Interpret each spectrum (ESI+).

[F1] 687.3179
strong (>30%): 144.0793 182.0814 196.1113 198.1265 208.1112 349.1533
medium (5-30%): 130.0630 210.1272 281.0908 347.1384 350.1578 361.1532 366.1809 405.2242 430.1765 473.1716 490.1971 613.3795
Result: Formula candidates: C35H47N2O12+ (96% of fragment height). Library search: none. It comes off at 9.4 min.

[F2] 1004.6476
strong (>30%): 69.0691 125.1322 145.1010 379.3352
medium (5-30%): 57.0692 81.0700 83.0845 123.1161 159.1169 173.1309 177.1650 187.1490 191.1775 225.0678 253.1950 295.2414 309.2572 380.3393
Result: Small ions: 159.1169 C12H15+, 145.1010 C11H13+, 125.1322 C9H17+, 83.0845 C6H11+, 81.0700 C6H9+, 69.0691 C5H9+, 57.0692 C4H9+. Formula: undetermined. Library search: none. It comes off at 8.4 min.

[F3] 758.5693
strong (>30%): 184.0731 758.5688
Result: Best ion formula, uncertain: C42H81NO8P+. Estimated probability 0.81. It comes off at 10.6 min.
Assigned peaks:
  758.5688 C42H81NO8P+ (precursor)
  184.0731 C5H15NO4P+

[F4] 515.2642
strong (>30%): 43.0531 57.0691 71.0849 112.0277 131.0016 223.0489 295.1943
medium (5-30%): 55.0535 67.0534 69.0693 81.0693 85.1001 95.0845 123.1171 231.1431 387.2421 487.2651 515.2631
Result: Small ions: 123.1171 C9H15+, 85.1001 C6H13+, 71.0849 C5H11+, 69.0693 C5H9+, 57.0691 C4H9+, 55.0535 C4H7+, 43.0531 C3H7+. Formula: undetermined. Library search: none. It comes off at 8.6 min.

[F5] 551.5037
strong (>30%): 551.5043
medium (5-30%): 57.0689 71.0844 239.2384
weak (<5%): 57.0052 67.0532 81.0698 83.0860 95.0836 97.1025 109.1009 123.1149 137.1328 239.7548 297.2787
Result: Best ion formula, uncertain: C35H67O4+. It comes off at 11.2 min.
Assigned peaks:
  551.5043 C35H67O4+ (precursor)
  297.2787 C19H37O2+
  137.1328 C10H17+
  123.1149 C9H15+
  109.1009 C8H13+
  83.0860 C6H11+
  81.0698 C6H9+
  71.0844 C5H11+
  67.0532 C5H7+
  57.0689 C4H9+

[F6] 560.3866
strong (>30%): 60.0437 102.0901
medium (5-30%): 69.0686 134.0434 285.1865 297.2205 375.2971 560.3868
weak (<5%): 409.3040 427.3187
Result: Small ions: 69.0686 C5H9+, 60.0437 C2H6NO+. Formula: undetermined. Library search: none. It comes off at 10.1 min.

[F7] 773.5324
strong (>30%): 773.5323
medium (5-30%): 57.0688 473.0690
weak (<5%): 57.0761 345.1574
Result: Ion C47H74NaO7+, likely [M+Na]+ of C47H74O7; structure open. This ion alone may not settle the call. Estimated probability 0.75. It comes off at 11.4 min.
Assigned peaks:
  773.5323 C47H74NaO7+ (precursor)
  57.0688 C4H9+

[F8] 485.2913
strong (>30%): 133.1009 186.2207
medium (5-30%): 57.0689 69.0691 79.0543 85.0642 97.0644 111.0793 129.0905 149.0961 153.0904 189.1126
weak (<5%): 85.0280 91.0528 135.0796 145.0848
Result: [M+H]+ of C29H40O6; best candidate, uncertain: CCCc1ccc(C2OC(C(O)CO)C3OC(c4ccc(CCC)cc4)OC(CCC)C3O2)cc1. Class: Benzene and substituted derivatives. Estimated probability 0.65. It comes off at 9.0 min.
Ranked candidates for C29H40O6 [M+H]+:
  CCCc1ccc(C2OC(C(O)CO)C3OC(c4ccc(CCC)cc4)OC(CCC)C3O2)cc1, p=65%
  none of these, p=35%
Assigned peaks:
  189.1126 C9H17O4+
  153.0904 C9H13O2+
  149.0961 C10H13O+
  145.0848 C7H13O3+
  135.0796 C9H11O+
  133.1009 C10H13+
  129.0905 C7H13O2+
  111.0793 C7H11O+
  97.0644 C6H9O+
  91.0528 C7H7+
  85.0642 C5H9O+
  85.0280 C4H5O2+
  79.0543 C6H7+
  69.0691 C5H9+
  57.0689 C4H9+

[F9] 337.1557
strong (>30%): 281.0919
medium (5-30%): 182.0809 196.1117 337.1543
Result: Ion C20H21N2O3+, likely [M+H]+ of C20H20N2O3; structure open. Estimated probability 0.89. It comes off at 7.1 min.
Ranked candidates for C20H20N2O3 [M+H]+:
  Griseofamine B, CC(=O)C1=C(O)C2Cc3c[nH]c4cccc(c34)C(C=C(C)C)N2C1=O, p=46%
  none of these, p=54%
Assigned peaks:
  337.1543 C20H21N2O3+ (precursor)
  281.0919 C16H13N2O3+ loss of C4H8
  196.1117 C14H14N+ loss of C6H7NO3
  182.0809 C9H12NO3+ loss of C11H9N

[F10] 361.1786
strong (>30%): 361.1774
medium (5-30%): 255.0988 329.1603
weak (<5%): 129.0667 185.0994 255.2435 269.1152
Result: Best ion formula, uncertain: C22H26NaO3+. This ion alone may not settle the call. Estimated probability 0.88. It comes off at 9.0 min.

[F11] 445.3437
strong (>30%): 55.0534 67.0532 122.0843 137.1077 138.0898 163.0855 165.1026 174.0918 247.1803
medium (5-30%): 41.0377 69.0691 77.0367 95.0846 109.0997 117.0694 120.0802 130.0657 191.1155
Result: Formula candidates: C27H45N2O3+ (92% of fragment height). Top candidate: [M+H]+ of C27H44N2O3. Assuming C27H45N2O3+: fragment formulas: 247.1803 C15H23N2O+, 191.1155 C11H15N2O+, 174.0918 C11H12NO+, 165.1026 C9H13N2O+, 163.0855 C9H11N2O+, 138.0898 C8H12NO+, 137.1077 C8H13N2+, 130.0657 C9H8N+, 120.0802 C8H10N+, 117.0694 C9H9+, 109.0997 C8H13+, 95.0846 C7H11+, 69.0691 C5H9+, 67.0532 C5H7+, 55.0534 C4H7+, 41.0377 C3H5+. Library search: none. It comes off at 6.5 min.

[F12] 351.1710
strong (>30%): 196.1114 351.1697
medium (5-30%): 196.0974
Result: Ion C21H23N2O3+, likely [M+H]+ of C21H22N2O3; structure open. Estimated probability 0.72. It comes off at 7.7 min.
Assigned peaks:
  351.1697 C21H23N2O3+ (precursor)
  196.1114 C14H14N+ loss of C7H9NO3
  196.0974 C10H14NO3+ loss of C11H9N

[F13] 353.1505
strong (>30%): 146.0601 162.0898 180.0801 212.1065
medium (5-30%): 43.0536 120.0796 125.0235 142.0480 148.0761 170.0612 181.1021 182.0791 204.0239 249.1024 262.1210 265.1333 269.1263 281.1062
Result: Ion C20H21N2O4+, likely [M+H]+ of C20H20N2O4; structure open. A better scan would help confirm this. Estimated probability 0.87. It comes off at 6.0 min.
Assigned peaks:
  281.1062 C20H13N2+ loss of H8O4
  269.1263 C16H17N2O2+ loss of C4H4O2
  265.1333 C17H17N2O+ loss of C3H4O3
  262.1210 C18H16NO+ loss of C2H5NO3
  249.1024 C16H13N2O+ loss of C4H8O3
  212.1065 C14H14NO+ loss of C6H7NO3
  182.0791 C9H12NO3+ loss of C11H9NO
  181.1021 C14H13+ loss of C6H8N2O4
  180.0801 C13H10N+ loss of C7H11NO4
  162.0898 C10H12NO+ loss of C10H9NO3
  148.0761 C9H10NO+
  146.0601 C9H8NO+
  142.0480 C6H8NO3+
  125.0235 C6H5O3+
  120.0796 C8H10N+
  43.0536 C3H7+

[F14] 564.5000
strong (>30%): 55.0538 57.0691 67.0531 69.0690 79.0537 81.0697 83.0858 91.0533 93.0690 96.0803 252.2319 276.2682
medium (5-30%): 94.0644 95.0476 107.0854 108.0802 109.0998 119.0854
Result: Best ion formula, uncertain: C35H66NO4+. A better scan would help confirm this. Estimated probability 0.85. It comes off at 10.4 min.
Assigned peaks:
  276.2682 C19H34N+
  252.2319 C16H30NO+
  119.0854 C9H11+
  109.0998 C8H13+
  108.0802 C7H10N+
  107.0854 C8H11+
  96.0803 C6H10N+
  95.0476 C6H7O+
  94.0644 C6H8N+
  93.0690 C7H9+
  91.0533 C7H7+
  83.0858 C6H11+
  81.0697 C6H9+
  79.0537 C6H7+
  69.0690 C5H9+
  67.0531 C5H7+
  57.0691 C4H9+
  55.0538 C4H7+

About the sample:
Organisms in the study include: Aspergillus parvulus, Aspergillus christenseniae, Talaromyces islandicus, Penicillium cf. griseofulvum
Instrument: 6545 Q-TOF LC/MS
Data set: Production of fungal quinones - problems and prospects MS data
